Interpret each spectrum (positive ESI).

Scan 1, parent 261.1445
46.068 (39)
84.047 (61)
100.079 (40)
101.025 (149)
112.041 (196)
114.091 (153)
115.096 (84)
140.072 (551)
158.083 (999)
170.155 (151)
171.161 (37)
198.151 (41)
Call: C11H21N2O5+; most likely C11H20N2O5 as [M+H]+. No structure assigned. Confidence 0.86. Eluted at 6.2 min.
Candidates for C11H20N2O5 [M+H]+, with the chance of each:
  C[N+](C)(CCCNC(=O)CCC(=O)O)CC(=O)[O-] (in silico) 0.09
  O=C(O)CCCNC(=O)CCC(=O)NCCCO (in silico) 0.04
  other 0.87
Annotated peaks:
  84.047: C4H6NO+ loss of C7H15NO4
  101.025: C4H5O3+ loss of C7H16N2O2
  112.041: C5H6NO2+ loss of C6H15NO3
  114.091: C6H12NO+ loss of C5H9NO4
  140.072: C7H10NO2+ loss of C4H11NO3
  158.083: C7H12NO3+ loss of C4H9NO2
  170.155: C10H20NO+ loss of CHNO4

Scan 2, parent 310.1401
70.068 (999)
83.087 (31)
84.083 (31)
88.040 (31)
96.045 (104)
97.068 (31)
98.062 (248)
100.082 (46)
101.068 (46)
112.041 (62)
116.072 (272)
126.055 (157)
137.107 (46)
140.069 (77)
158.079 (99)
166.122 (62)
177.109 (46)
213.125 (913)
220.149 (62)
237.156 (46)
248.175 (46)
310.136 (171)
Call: By mass alone: 116.072 C5H10NO2+, 112.041 C5H6NO2+, 98.062 C5H8NO+. No confident formula. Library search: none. Eluted at 6.2 min.

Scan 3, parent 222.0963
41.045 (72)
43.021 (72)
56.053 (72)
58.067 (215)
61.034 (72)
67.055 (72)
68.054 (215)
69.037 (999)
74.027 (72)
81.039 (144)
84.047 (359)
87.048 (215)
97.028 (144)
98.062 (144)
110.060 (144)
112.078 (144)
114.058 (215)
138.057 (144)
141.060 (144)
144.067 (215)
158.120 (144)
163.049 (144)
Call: Ion formula probably C8H16NO6+. Much of the strong signal is not assigned to this ion. Eluted at 6.2 min.

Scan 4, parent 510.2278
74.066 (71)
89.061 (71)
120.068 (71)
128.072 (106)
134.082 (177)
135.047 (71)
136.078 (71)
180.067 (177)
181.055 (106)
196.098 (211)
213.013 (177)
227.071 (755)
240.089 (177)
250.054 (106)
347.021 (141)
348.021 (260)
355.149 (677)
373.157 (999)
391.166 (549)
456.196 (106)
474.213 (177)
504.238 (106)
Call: Neutral losses: 2 H2O to 474.213. By mass alone: 134.082 C5H12NO3+, 89.061 C4H9O2+. No confident formula. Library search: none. Eluted at 6.2 min.

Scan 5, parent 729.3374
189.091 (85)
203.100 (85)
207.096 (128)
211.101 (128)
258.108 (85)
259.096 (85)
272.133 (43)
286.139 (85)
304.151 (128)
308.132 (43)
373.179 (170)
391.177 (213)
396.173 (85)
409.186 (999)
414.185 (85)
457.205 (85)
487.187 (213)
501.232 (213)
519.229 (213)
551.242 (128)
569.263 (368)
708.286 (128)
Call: No confident formula. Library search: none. Eluted at 6.2 min.

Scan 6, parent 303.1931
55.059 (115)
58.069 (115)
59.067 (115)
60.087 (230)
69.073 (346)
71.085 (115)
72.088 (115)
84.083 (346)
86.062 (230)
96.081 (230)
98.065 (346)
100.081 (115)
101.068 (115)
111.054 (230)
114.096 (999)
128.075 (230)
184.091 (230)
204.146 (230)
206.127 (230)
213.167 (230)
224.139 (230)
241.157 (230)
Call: By mass alone: 86.062 C4H8NO+, 84.083 C5H10N+, 71.085 C5H11+. No confident formula. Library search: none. Eluted at 6.2 min.

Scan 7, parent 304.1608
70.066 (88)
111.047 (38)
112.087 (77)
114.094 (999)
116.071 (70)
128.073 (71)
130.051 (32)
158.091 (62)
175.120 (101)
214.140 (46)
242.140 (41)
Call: Neutral losses: C5H7NO3 to 175.120. By mass alone: 116.071 C5H10NO2+, 70.066 C4H8N+. No confident formula. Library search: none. Eluted at 6.2 min.

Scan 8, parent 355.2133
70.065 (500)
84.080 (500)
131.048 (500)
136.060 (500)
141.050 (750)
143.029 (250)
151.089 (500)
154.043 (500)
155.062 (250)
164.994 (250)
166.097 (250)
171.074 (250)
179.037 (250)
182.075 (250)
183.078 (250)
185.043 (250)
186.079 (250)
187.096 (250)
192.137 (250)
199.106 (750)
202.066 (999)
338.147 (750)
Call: By mass alone: 84.080 C5H10N+, 70.065 C4H8N+. No confident formula. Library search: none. Eluted at 6.2 min.

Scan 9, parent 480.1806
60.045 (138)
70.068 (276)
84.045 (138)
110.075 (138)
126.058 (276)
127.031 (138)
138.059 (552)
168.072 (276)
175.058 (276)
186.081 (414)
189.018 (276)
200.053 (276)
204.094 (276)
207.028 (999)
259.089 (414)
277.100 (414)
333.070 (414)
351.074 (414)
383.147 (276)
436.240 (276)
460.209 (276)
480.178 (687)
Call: By mass alone: 84.045 C4H6NO+, 60.045 C2H6NO+. No confident formula. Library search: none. Eluted at 6.2 min.

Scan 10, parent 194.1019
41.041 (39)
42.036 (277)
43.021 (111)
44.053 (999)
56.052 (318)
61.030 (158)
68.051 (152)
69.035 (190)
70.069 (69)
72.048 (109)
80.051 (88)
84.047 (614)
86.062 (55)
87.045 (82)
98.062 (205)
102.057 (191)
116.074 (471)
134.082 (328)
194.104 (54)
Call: C7H16NO5+; most likely C7H15NO5 as [M+H]+. No structure assigned. Much of the strong signal is not assigned to this ion. Eluted at 6.2 min.

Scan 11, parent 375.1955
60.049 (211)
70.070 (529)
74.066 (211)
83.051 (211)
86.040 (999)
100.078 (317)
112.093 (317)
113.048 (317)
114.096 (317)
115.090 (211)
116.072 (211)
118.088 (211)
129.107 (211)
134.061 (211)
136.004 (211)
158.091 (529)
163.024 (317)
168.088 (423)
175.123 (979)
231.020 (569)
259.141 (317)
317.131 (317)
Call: By mass alone: 118.088 C5H12NO2+, 116.072 C5H10NO2+, 100.078 C5H10NO+, 83.051 C5H7O+. No confident formula. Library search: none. Eluted at 6.2 min.

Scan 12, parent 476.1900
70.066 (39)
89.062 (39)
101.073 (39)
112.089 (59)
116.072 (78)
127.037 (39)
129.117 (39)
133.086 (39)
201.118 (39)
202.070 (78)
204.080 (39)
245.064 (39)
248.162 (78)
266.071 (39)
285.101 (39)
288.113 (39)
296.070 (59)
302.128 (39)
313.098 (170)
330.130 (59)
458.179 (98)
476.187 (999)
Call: By mass alone: 116.072 C5H10NO2+, 101.073 C4H9N2O+, 70.066 C4H8N+. No confident formula. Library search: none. Eluted at 6.2 min.

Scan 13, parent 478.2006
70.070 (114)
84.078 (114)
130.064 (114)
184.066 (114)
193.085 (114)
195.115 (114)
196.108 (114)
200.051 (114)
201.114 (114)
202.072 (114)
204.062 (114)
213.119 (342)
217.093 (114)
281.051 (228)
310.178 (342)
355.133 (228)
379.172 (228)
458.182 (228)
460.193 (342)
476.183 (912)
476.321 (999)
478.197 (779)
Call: Neutral losses: H2O to 460.193. No confident formula. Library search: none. Eluted at 6.2 min.

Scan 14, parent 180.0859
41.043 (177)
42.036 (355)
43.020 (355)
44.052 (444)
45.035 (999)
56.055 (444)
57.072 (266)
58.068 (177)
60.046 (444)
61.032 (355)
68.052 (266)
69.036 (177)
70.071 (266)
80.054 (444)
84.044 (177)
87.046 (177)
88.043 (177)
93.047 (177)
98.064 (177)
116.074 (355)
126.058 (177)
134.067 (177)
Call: The ion is C6H14NO5+. Much of the strong signal is not assigned to this ion. Eluted at 6.2 min.

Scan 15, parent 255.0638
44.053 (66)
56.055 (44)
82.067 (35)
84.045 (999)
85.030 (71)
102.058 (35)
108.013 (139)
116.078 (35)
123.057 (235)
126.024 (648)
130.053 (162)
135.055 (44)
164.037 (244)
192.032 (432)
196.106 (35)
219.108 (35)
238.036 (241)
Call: Neutral losses: C5H7NO3 to 126.024. By mass alone: 85.030 C4H5O2+, 84.045 C4H6NO+. Tentative formulas, best first: C9H12N4O3P+ (71% of fragment height). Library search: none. Eluted at 6.2 min.

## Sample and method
Sample origin: Haliotis discus hannai
Mass spectrometer: ABI Sciex 5600 TripleTOF
Study design: Juvenile Pacific abalone were acclimated at 10 °C or 30 °C for 62 days, then exposed to acute 31 °C heat stress. Hepatopancreas metabolomes were compared before and after heat exposure to study metabolic adaptation to heat.
Sample metadata: treatment: 31 °C acute heat for 3 hours; material: hepatopancreas; acclimation: 30 °C for 62 days; method: positive ion mode, HILIC; chromatography: HILIC; Acquity UPLC BEH Amide (100 x 2.1mm, 1.7µm)
Study: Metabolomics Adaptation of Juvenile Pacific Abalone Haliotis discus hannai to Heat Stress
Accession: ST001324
